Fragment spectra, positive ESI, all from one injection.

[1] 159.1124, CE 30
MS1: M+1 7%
72.0451 [100.0] [C3H6NO+ loss of C4H9NO]  72.9378 [6.3]  114.0551 [49.6] [C5H8NO2+ loss of C2H7N]  130.9812 [4.8]  144.9980 [6.9].
-> [M+H]+ of C7H14N2O2; a weak lead is N,N-dimethylmorpholine-4-carboxamide, CN(C)C(=O)N1CCOCC1 or something close to it. Observed at 19.7 min.
Ranked candidates for C7H14N2O2 [M+H]+: 0.48 N,N-dimethylmorpholine-4-carboxamide, CN(C)C(=O)N1CCOCC1 | 0.52 none of these

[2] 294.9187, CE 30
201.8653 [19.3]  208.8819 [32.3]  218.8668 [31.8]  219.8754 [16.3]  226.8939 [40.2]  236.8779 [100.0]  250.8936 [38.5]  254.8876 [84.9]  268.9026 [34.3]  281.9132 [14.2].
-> Reads as inorganic or metal-containing ion. Observed at 19.7 min.

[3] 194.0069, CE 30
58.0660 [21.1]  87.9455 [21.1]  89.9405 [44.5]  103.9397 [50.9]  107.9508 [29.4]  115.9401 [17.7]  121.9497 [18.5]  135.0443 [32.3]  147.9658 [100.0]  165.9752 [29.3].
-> Reads as inorganic or metal-containing ion. Observed at 19.7 min.

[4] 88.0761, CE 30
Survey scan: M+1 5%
56.0506 [1.4] [C3H6N+ loss of CH4O]  70.0661 [27.5] [C4H8N+ loss of H2O]  72.9987 [2.7]  88.0761 [100.0] [precursor].
-> The ion is C4H10NO+. Observed at 19.7 min.
Ranked candidates: 0.28 Diethanolamine, OCCNCCO as [M+H-H2O]+ | 0.05 1,2-dimethylaziridin-2-ol, CN1CC1(C)O as [M+H]+ | 0.04 2-(1-Aziridinyl)ethanol, OCCN1CC1 as [M+H]+ | 0.63 none of these

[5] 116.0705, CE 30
56.0502 [21.2] [C3H6N+ loss of C2H4O2]  70.0662 [100.0] [C4H8N+ loss of CH2O2]  71.0498 [10.9] [C4H7O+ loss of CH3NO]  72.0452 [22.8] [C3H6NO+ loss of C2H4O]  84.0454 [33.5] [C4H6NO+ loss of CH4O]  84.9604 [66.6]  88.0762 [55.2] [C4H10NO+ loss of CO]  102.9706 [6.1]  116.0708 [50.6] [precursor].
-> C5H10NO2+; most likely C5H9NO2 as [M+H]+. No structure assigned. Observed at 19.7 min.

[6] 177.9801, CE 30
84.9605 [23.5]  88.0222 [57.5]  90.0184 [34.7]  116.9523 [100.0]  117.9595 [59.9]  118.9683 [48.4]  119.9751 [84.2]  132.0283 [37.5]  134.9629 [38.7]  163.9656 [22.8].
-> Reads as inorganic or metal-containing ion. Observed at 19.7 min.

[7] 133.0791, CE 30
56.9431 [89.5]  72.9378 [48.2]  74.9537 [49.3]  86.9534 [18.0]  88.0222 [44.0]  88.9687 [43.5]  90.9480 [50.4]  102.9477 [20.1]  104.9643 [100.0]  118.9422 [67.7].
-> Reads as inorganic or metal-containing ion. The spectrum may be mixed. Observed at 19.8 min.

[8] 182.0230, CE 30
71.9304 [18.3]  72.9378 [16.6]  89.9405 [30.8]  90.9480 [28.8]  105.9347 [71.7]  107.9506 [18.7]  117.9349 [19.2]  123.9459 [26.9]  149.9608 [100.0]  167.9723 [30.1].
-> Reads as inorganic or metal-containing ion. Observed at 19.8 min.

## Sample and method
Organism or sample type: Homo sapiens
MS platform: Agilent 6545 QTOF
Run details: extract: 80% methanol; material: breast cancer cells; strain: MDA-MB-231; genotype: control (empty vector); chromatography: Reversed phase; Agilent InfityLab Poroshell 120 SB-C18 (100 x 2.1mm, 2.7um)
Data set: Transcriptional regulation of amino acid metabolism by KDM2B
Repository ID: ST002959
